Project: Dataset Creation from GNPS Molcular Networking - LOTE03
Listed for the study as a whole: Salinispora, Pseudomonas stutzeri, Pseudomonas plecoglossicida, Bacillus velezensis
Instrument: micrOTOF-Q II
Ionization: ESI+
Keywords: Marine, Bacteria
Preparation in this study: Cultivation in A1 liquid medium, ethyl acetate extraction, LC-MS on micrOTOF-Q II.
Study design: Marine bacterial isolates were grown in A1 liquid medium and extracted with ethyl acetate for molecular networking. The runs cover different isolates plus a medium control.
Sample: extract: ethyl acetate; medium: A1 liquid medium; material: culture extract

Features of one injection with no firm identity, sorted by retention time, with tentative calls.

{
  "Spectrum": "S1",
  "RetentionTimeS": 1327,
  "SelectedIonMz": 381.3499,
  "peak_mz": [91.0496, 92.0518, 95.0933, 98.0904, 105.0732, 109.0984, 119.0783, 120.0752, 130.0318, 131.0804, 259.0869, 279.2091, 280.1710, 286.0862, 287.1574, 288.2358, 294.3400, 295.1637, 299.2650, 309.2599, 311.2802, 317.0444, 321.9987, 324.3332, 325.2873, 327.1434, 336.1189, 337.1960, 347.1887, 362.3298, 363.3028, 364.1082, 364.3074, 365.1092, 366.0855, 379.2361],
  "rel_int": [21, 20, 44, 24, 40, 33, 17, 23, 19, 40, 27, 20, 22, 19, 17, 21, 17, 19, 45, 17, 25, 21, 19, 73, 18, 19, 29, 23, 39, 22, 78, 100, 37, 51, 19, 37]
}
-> Losses from the precursor: C4H8 to 325.2873. Low-mass fragments fit 131.0804 C5H11N2O2+.

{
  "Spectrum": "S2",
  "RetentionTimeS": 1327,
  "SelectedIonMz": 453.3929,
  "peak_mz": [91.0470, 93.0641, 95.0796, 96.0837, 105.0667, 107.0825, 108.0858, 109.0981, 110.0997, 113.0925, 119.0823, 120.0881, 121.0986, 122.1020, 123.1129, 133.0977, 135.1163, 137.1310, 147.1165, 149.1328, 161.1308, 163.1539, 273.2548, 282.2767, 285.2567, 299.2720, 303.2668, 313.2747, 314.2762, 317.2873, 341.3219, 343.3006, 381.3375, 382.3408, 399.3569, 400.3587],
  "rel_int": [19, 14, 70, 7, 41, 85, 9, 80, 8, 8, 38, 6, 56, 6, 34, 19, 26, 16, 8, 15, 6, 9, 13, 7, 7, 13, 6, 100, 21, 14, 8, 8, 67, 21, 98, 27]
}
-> Losses from the precursor: 3 H2O to 399.3569. Low-mass fragments fit 149.1328 C11H17+.

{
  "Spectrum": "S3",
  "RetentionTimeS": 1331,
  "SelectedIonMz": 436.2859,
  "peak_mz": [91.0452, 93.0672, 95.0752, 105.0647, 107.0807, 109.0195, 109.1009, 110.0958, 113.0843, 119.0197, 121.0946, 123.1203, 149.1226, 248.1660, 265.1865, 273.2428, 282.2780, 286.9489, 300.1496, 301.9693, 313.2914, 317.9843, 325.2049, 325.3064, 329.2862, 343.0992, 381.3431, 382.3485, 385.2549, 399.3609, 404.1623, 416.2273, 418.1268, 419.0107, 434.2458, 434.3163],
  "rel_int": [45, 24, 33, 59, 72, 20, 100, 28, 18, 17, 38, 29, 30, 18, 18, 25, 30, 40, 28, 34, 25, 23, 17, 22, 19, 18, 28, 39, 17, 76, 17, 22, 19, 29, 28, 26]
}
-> Best ion formula, uncertain: C21H43NO6P+. Another ion of the same compound would help confirm this. Some main peaks are unassigned, so the spectrum may be mixed.
